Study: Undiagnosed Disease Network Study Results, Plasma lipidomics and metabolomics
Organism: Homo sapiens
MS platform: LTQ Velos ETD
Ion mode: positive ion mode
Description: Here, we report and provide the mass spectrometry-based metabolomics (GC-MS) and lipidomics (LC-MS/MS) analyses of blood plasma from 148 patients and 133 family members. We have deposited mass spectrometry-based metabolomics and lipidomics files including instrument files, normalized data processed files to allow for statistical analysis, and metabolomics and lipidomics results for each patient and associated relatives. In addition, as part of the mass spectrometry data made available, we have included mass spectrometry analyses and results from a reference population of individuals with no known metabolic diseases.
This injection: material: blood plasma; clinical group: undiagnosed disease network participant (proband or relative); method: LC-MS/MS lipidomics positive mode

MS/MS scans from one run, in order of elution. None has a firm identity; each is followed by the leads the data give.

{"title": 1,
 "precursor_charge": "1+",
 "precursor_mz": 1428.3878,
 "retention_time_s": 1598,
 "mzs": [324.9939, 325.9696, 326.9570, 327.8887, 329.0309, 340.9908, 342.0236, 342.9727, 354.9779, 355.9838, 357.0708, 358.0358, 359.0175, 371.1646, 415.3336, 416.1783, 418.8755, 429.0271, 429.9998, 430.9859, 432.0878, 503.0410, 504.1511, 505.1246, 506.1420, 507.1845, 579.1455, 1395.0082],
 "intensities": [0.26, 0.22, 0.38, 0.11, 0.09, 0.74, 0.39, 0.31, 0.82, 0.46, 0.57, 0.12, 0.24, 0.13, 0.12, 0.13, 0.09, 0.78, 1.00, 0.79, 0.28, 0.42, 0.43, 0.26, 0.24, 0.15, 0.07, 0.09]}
Reads as siloxane background ion. This scan alone may not settle the call. Estimated probability 0.93.

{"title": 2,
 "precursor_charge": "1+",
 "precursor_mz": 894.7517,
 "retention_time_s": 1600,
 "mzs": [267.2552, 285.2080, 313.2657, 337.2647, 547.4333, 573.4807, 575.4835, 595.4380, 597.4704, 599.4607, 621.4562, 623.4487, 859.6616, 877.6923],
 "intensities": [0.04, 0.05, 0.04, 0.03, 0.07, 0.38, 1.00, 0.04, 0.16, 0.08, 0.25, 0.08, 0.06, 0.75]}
The ion is C57H100NO6+. This scan alone may not settle the call.

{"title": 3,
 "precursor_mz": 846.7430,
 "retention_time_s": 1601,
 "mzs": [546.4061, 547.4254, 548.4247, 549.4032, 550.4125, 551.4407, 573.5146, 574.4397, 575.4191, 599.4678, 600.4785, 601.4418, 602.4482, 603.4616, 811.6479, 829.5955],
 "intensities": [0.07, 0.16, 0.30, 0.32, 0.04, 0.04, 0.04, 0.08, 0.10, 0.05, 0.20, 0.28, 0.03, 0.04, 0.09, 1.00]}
The ion is C53H98NO6+. What was isolated is the M+2 isotope of that ion.

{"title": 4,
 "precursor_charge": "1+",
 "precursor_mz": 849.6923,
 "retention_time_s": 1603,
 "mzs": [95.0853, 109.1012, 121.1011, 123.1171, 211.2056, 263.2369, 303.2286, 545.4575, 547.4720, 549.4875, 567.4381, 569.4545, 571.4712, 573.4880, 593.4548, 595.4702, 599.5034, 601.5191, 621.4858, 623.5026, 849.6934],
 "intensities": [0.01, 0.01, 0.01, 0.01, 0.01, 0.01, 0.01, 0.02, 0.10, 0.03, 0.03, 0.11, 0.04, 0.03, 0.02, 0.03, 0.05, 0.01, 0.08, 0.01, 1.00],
 "ion": ["C7H11+", "C8H13+", "C9H13+", "C9H15+", "C14H27O+", "C18H31O+", "C18H32NaO2+", "C35H61O4+", "C35H63O4+", "C35H65O4+", "C35H60NaO4+", "", "", "C37H65O4+", "C37H62NaO4+", "", "C39H67O4+", "C39H69O4+", "C39H66NaO4+", "", "C53H94NaO6+ (precursor)"]}
Best ion formula, uncertain: C53H94NaO6+.

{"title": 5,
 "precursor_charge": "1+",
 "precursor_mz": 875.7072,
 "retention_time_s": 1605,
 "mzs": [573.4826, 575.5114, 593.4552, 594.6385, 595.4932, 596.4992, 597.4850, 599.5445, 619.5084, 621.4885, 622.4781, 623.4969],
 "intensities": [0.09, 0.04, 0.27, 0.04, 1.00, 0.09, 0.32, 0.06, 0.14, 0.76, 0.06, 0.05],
 "ion": ["", "", "", "", "C36H67O6+", "", "C37H66NaO4+", "", "C42H67O3+", "C41H65O4+", "", ""]}
Best ion formula, uncertain: C55H96NaO6+. This scan alone may not settle the call. Estimated probability 0.71.

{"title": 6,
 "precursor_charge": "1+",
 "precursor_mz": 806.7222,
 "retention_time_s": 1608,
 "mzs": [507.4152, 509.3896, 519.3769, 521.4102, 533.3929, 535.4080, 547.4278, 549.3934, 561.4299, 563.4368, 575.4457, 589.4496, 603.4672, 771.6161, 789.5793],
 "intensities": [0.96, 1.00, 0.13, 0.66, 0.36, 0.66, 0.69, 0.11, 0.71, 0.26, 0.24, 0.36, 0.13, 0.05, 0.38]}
Best ion formula, uncertain: C50H96NO6+. This scan alone may not settle the call. Much of the strong signal is not assigned to this ion.

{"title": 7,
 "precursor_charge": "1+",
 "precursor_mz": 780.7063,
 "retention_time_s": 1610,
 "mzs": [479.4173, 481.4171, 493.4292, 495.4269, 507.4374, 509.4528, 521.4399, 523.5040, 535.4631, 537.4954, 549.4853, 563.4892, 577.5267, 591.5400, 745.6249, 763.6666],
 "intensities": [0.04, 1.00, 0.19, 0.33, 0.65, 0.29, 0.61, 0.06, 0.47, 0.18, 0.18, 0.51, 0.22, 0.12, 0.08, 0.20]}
The ion is C48H94NO6+.

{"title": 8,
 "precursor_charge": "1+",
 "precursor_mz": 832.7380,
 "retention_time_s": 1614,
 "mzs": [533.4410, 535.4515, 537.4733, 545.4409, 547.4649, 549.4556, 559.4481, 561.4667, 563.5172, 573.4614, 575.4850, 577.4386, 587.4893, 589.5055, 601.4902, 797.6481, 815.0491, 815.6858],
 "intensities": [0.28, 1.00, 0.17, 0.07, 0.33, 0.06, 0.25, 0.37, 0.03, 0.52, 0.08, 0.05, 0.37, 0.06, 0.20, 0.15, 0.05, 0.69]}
Best ion formula, uncertain: C52H98NO6+. Much of the strong signal is not assigned to this ion.

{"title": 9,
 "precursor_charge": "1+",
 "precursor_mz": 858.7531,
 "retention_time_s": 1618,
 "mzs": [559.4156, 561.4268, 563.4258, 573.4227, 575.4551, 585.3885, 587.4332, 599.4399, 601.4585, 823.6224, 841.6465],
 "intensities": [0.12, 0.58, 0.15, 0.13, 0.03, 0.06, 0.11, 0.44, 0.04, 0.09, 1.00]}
The ion is C54H100NO6+. This scan alone may not settle the call. Much of the strong signal is not assigned to this ion.

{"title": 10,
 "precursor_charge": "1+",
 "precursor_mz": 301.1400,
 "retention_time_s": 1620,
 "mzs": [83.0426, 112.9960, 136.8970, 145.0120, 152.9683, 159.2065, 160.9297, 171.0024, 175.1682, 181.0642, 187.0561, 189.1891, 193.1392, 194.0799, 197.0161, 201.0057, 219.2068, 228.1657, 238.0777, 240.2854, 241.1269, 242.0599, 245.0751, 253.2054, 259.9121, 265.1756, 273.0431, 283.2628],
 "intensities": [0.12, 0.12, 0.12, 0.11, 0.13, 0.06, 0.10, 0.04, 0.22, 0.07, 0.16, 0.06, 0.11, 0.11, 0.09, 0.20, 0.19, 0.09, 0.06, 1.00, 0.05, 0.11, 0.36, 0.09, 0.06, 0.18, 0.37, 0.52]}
Best ion formula, uncertain: C16H22NaO4+.

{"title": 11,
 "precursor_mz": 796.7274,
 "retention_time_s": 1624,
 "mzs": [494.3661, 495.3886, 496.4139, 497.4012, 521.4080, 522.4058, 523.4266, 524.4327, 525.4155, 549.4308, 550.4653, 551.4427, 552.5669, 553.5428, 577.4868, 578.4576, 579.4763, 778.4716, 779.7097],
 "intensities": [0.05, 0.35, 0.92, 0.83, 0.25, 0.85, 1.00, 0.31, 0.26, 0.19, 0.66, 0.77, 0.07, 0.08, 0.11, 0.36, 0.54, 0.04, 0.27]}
Best ion formula, uncertain: C49H96NO6+. What was isolated is the M+2 isotope of that ion.

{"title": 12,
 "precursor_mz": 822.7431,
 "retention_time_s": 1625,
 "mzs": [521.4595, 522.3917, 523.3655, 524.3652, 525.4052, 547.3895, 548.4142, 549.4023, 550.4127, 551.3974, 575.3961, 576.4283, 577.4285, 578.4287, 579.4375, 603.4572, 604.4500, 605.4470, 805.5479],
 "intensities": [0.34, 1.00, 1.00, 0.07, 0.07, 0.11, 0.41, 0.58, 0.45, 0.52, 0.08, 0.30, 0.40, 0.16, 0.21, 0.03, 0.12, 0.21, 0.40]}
Best ion formula, uncertain: C51H98NO6+. What was isolated is the M+2 isotope of that ion.

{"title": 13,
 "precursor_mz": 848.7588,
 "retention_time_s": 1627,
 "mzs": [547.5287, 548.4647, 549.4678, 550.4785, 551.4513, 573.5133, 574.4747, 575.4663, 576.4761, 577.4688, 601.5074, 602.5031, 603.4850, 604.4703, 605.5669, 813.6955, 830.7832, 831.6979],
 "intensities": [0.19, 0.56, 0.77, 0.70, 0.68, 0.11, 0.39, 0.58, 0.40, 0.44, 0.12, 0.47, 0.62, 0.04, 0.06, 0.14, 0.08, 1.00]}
The ion is C53H100NO6+. What was isolated is the M+2 isotope of that ion.

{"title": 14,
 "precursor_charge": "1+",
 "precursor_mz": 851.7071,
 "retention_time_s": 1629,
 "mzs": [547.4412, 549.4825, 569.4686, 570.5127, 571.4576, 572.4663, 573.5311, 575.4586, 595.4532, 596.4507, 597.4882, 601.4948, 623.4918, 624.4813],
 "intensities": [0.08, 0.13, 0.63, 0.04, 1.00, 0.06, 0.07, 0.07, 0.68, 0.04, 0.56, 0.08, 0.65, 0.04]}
Best ion formula, uncertain: C53H96NaO6+. This scan alone may not settle the call.

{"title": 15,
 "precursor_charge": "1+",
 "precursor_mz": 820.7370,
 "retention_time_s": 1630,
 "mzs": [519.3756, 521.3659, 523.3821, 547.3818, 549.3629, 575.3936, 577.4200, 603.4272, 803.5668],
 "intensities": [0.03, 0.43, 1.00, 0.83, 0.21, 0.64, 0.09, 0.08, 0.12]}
The ion is C51H98NO6+. This scan alone may not settle the call. Much of the strong signal is not assigned to this ion.

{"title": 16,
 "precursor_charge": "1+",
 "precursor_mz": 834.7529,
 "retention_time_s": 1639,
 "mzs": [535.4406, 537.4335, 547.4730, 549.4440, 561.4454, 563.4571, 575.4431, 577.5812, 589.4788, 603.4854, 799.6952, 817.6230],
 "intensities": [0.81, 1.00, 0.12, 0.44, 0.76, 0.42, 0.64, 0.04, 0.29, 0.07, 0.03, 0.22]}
Best ion formula, uncertain: C52H100NO6+.

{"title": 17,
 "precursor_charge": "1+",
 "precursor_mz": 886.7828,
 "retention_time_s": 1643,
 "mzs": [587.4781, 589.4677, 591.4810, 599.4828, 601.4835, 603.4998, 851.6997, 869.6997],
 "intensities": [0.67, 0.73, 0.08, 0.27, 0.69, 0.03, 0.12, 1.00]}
Best ion formula, uncertain: C56H104NO6+. Much of the strong signal is not assigned to this ion.

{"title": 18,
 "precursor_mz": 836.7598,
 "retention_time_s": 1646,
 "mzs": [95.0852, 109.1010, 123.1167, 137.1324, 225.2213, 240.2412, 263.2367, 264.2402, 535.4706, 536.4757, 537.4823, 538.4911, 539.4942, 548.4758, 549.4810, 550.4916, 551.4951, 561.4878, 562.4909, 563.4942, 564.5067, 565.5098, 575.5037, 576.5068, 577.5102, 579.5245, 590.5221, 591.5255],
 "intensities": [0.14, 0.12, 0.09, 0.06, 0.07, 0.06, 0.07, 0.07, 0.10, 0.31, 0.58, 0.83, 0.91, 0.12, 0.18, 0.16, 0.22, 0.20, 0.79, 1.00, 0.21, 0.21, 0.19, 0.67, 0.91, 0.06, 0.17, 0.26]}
The ion is C52H100NO6+. What was isolated is the M+2 isotope of that ion.

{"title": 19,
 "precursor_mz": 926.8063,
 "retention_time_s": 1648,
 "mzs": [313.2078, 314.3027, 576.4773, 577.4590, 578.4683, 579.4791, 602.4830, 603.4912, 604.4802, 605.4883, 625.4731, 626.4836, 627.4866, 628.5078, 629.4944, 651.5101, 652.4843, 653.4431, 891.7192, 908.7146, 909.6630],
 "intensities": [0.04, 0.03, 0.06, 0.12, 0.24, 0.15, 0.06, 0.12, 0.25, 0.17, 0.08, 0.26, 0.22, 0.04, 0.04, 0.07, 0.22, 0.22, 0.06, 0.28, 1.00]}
Best ion formula, uncertain: C59H106NO6+. What was isolated is the M+2 isotope of that ion.
